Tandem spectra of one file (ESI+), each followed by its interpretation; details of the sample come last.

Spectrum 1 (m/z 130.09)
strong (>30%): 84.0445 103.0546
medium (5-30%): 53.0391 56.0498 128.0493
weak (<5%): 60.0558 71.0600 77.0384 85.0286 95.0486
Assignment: No formula scored well. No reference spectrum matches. Retention 4.8 min.

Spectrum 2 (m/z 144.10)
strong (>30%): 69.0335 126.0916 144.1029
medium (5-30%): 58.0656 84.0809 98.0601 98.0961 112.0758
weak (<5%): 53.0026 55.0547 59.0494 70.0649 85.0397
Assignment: Small ions: 112.0758 C6H10NO+, 98.0961 C6H12N+, 98.0601 C5H8NO+, 69.0335 C4H5O+. No formula scored well. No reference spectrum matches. Retention 4.8 min.

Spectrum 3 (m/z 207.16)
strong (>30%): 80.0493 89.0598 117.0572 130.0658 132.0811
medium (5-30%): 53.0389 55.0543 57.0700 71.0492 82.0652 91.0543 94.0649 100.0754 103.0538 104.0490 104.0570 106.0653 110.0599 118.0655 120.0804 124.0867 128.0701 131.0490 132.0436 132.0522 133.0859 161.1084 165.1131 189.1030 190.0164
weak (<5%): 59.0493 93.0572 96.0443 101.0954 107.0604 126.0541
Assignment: Small ions: 165.1131 C8H13N4+, 132.0811 C9H10N+, 124.0867 C6H10N3+, 120.0804 C8H10N+, 118.0655 C8H8N+, 106.0653 C7H8N+, 104.0490 C7H6N+, 94.0649 C6H8N+, 89.0598 C4H9O2+, 82.0652 C5H8N+, 80.0493 C5H6N+, 57.0700 C4H9+. Commonly read as 120.0804 (phenylalanine immonium), 89.0598 (polyethylene glycol unit), though other structures fit. No formula scored well. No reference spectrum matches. Retention 4.8 min.

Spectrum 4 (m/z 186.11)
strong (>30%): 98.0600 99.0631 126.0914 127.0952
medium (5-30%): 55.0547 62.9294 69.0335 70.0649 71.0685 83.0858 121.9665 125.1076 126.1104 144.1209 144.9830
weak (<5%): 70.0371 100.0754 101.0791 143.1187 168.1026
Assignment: No formula scored well. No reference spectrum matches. Retention 4.8 min.

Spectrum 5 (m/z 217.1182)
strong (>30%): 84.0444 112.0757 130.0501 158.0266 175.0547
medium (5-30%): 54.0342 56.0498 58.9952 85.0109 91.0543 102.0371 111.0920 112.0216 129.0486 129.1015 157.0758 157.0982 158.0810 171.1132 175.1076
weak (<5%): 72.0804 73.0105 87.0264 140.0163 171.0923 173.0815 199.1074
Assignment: Small ions: 171.1132 C8H15N2O2+, 158.0810 C7H12NO3+, 130.0501 C5H8NO3+, 112.0757 C6H10NO+, 111.0920 C6H11N2+, 91.0543 C7H7+, 84.0444 C4H6NO+, 56.0498 C3H6N+, 54.0342 C3H4N+. Commonly read as 84.0444 (glutamate or glutamine fragment), though other structures fit. No formula scored well. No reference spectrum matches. Retention 4.8 min.

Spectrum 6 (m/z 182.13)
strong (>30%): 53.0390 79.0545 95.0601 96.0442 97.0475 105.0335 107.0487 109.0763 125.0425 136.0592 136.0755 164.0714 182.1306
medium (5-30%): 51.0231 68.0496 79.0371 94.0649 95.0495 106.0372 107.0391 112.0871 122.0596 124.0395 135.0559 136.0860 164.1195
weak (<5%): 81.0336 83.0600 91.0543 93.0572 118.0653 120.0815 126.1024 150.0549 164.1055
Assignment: Small ions: 136.0755 C8H10NO+, 122.0596 C7H8NO+, 112.0871 C5H10N3+, 109.0763 C6H9N2+, 107.0487 C7H7O+, 96.0442 C5H6NO+, 95.0601 C5H7N2+, 95.0495 C6H7O+, 94.0649 C6H8N+, 79.0545 C6H7+, 68.0496 C4H6N+, 53.0390 C4H5+, 51.0231 C4H3+. Commonly read as 136.0755 (tyrosine immonium), though other structures fit. No formula scored well. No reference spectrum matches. Retention 4.8 min.

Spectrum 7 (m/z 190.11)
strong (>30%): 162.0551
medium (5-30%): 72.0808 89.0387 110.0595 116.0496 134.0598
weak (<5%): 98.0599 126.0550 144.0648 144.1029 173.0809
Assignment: Small ions: 116.0496 C8H6N+, 72.0808 C4H10N+. No formula scored well. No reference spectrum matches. Retention 4.8 min.

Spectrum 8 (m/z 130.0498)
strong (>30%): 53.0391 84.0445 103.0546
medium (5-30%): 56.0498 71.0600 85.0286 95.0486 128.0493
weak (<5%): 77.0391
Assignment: Small ions: 85.0286 C4H5O2+, 84.0445 C4H6NO+, 56.0498 C3H6N+, 53.0391 C4H5+. Commonly read as 84.0445 (glutamate or glutamine fragment), though other structures fit. No formula scored well. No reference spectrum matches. Retention 4.8 min.

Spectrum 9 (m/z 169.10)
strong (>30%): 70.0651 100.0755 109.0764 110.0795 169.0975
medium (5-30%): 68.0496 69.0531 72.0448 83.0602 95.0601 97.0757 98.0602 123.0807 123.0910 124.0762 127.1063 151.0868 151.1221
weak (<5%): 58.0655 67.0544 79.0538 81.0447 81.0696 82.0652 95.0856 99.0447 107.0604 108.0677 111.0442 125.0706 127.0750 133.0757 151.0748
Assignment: No formula scored well. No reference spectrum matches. Retention 4.8 min.

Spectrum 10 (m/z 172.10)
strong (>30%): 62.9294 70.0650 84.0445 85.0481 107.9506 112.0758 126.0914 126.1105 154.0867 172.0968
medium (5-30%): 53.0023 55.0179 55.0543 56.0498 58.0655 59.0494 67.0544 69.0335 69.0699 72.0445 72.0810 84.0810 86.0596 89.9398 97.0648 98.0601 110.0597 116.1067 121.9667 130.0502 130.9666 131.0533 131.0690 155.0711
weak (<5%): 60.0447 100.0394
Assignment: No formula scored well. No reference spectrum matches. Retention 4.8 min.

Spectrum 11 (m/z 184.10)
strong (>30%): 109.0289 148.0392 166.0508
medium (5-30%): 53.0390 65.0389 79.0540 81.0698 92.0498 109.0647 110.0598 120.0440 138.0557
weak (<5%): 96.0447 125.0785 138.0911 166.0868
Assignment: No formula scored well. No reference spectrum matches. Retention 4.8 min.

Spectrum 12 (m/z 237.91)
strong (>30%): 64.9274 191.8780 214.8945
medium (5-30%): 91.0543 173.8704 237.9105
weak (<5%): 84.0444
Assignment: Likely inorganic or metal-containing ion. Retention 4.8 min.

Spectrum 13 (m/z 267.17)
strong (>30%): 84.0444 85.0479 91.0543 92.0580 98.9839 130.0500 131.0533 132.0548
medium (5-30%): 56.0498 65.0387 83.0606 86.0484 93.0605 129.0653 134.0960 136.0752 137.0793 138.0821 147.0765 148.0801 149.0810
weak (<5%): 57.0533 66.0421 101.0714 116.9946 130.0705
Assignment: Small ions: 147.0765 C5H11N2O3+, 134.0960 C9H12N+, 130.0500 C5H8NO3+, 91.0543 C7H7+, 84.0444 C4H6NO+, 83.0606 C4H7N2+, 65.0387 C5H5+, 56.0498 C3H6N+. Commonly read as 91.0543 (benzyl or tropylium), 84.0444 (glutamate or glutamine fragment), though other structures fit. No formula scored well. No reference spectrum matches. Retention 4.8 min.

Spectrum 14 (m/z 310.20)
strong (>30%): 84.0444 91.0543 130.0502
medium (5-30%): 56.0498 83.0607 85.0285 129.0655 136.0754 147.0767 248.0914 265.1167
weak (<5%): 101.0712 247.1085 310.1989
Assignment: Small ions: 136.0754 C8H10NO+, 130.0502 C5H8NO3+, 91.0543 C7H7+, 85.0285 C4H5O2+, 84.0444 C4H6NO+, 83.0607 C4H7N2+, 56.0498 C3H6N+. Commonly read as 91.0543 (benzyl or tropylium), 84.0444 (glutamate or glutamine fragment), though other structures fit. No formula scored well. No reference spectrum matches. Retention 4.8 min.

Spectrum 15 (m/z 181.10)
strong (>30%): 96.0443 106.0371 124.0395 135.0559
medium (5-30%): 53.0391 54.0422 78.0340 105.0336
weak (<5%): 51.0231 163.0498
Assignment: Small ions: 53.0391 C4H5+. No formula scored well. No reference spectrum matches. Retention 4.8 min.

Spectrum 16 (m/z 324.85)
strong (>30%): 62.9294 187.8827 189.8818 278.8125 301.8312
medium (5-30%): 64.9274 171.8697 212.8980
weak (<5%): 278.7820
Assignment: Likely inorganic or metal-containing ion. Retention 4.9 min.

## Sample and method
Organism: Homo sapiens
Mass spectrometer: Q Exactive
Extract: chloroform/methanol/water (1:3:1)
Material: urine
Smoking: Smoker
Clinical group: resistant hypertension patients
Method: pHILIC, Q Exactive, positive mode MS/MS
Data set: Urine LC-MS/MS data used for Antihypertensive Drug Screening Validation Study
